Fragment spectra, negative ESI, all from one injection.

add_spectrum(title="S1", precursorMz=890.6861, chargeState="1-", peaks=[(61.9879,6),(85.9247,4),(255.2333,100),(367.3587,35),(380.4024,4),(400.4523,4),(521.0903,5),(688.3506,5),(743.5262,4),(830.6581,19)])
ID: C49H97NO10P-; most likely C48H96NO8P as [M+HCOO]-. No structure assigned. Likely class: Glycerophospholipids. A better scan would help confirm this. Observed at 22.2 min. Collision energy 30.
Peak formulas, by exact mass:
  367.3587: C24H47O2-
  255.2333: C16H31O2-

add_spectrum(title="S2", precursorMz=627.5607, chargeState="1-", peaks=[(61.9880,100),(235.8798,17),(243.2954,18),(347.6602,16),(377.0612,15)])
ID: Likely inorganic or metal-containing ion. Observed at 22.0 min. Collision energy 30.

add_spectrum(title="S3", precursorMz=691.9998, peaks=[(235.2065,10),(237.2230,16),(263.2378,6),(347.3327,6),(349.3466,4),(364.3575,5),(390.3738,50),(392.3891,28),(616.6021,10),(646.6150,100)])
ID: Likely inorganic or metal-containing ion. A better scan would help confirm this. The spectrum may be mixed. Observed at 22.3 min. Collision energy 30.

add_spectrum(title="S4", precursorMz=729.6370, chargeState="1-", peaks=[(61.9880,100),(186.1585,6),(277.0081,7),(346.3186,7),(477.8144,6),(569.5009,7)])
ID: Tentative formulas, best first: C42H85N2O7- (score 0.21, explains 56%). Observed at 22.5 min. Collision energy 30.

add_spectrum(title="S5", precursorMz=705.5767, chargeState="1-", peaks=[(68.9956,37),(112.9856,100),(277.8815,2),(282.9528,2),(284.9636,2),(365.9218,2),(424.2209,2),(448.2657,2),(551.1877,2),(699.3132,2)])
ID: Best ion formula, uncertain: C40H78N2NaO6-. Another ion of the same compound would help confirm this. Observed at 22.0 min. Collision energy 30.
Peak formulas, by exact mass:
  112.9856: C2H2NaO4-
  68.9956: CH2NaO2-

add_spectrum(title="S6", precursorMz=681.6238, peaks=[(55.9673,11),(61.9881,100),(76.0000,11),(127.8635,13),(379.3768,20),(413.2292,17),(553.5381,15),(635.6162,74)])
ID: Ion formula C42H82NO5-; adduct and structure open. What was isolated is the M+1 isotope of that ion. Observed at 22.4 min. Collision energy 30.

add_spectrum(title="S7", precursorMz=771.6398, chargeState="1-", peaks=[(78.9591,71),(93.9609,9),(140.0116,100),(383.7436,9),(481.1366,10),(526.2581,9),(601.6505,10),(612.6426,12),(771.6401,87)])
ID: Likely the lipid PE-Cer 42:1;O2 (C44H89N2O6P, [M-H]-). Observed at 21.9 min. Collision energy 30.
Peak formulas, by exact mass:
  771.6401: C44H88N2O6P- precursor
  140.0116: C2H7NO4P-
  78.9591: O3P-

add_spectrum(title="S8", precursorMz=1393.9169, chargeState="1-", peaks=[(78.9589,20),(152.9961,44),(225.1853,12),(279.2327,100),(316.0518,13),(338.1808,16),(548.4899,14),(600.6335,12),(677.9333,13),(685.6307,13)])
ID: Best ion formula, uncertain: C77H135O17P2-. Observed at 22.3 min. Collision energy 30.
Peak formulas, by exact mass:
  279.2327: C18H31O2-
  225.1853: C14H25O2-
  152.9961: C3H6O5P-
  78.9589: O3P-

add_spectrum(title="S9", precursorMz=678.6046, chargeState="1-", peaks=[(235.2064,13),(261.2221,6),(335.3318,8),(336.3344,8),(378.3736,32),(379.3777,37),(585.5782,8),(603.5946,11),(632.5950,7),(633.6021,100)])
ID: Best ion formula, uncertain: C42H80NO5-. Observed at 22.0 min. Collision energy 30.

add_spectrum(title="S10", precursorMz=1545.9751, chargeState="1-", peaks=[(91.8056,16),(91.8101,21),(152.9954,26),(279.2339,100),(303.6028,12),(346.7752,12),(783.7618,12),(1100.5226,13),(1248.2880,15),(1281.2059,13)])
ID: Best ion formula, uncertain: C89H141O17P2-. What was isolated is the M+2 isotope of that ion. Observed at 22.4 min. Collision energy 30.

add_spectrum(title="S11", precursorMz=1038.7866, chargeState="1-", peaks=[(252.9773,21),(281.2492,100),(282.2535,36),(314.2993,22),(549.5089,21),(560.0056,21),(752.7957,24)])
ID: Best ion formula, uncertain: C60H110O11P-. What was isolated is the M+1 isotope of that ion. Observed at 22.4 min. Collision energy 30.

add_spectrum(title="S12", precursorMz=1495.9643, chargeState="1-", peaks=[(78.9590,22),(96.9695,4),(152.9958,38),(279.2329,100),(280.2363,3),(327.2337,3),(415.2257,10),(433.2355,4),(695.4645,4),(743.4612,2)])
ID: C85H141O17P2-; most likely C85H142O17P2 as [M-H]-. No structure assigned. Observed at 22.4 min. Collision energy 30.
Peak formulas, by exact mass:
  433.2355: C21H38O7P-
  415.2257: C21H36O6P-
  279.2329: C18H31O2-
  152.9958: C3H6O5P-
  78.9590: O3P-

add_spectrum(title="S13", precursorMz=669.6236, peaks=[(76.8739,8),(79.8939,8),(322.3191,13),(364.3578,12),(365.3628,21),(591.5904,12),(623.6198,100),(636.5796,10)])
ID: Ion formula C41H82NO5-; adduct and structure open. What was isolated is the M+1 isotope of that ion. Observed at 22.5 min. Collision energy 30.

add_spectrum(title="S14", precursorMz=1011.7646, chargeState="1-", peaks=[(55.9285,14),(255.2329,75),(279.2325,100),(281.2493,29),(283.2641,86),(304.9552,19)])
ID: C58H108O11P-; most likely C58H109O11P as [M-H]-. No structure assigned. Likely class: Glycerophospholipids. Observed at 22.5 min. Collision energy 30.
Structure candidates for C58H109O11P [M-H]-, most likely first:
  CCCCCC=CCC=CCCCCCCCC(=O)OC(COC(=O)CCCCCCCCCCCCCCCCC)COP(=O)(O)OCC(CO)OC(=O)CCCCCCCCCCCCCCC 0.30
  CCCCCC=CCC=CCCCCCCCC(=O)OC(COC(=O)CCCCCCCCCCCCCCC)COP(=O)(O)OCC(CO)OC(=O)CCCCCCCCCCCCCCCCC 0.23
  not listed 0.47
Peak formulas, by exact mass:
  283.2641: C18H35O2-
  281.2493: C18H33O2-
  279.2325: C18H31O2-
  255.2329: C16H31O2-

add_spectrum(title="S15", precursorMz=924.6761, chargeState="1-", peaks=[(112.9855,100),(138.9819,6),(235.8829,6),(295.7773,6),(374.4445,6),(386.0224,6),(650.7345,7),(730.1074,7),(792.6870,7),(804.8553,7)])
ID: Best ion formula, uncertain: C50H95NNaO12-. Another ion of the same compound would help confirm this. Observed at 22.0 min. Collision energy 30.
Peak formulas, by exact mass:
  112.9855: C2H2NaO4-

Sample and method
Acquired on: Thermo Q Exactive Orbitrap
Method: negative mode
Run type: pooled QC
Run details: sample source: Heart; material: Heart; treatment: High Fat Diet
Dataset: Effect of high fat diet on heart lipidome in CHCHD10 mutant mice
